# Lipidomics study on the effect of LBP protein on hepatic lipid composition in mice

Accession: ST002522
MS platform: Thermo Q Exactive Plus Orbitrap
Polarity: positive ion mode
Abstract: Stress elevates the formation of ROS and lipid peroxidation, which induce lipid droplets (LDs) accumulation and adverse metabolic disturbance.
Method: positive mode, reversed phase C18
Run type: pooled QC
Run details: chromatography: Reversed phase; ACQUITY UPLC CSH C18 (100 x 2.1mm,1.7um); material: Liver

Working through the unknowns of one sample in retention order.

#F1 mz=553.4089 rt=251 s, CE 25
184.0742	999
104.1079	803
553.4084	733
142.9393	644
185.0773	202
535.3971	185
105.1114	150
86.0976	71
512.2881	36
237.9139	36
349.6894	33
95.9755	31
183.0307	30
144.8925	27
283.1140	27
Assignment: Probably PC O-20:0, C28H58NO7P, as [M+H]+. The selected precursor is its M+1 isotope peak.

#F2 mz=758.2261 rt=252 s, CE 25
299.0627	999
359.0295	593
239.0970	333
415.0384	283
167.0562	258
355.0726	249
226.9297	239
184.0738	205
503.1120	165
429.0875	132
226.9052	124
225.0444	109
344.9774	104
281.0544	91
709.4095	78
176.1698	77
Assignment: Reads as siloxane background ion.

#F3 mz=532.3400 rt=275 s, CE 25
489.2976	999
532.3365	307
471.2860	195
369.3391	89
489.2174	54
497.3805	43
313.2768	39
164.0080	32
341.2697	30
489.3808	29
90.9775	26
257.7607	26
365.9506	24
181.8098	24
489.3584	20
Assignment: Tentatively the lipid PE O-20:0 (C25H52NO7P, [M+Na]+). Another ion of the same compound would help confirm this.
Fragment ions: 532.3365: precursor; 489.2976: C23H47NaO7P+; 369.3391: C23H45O3+
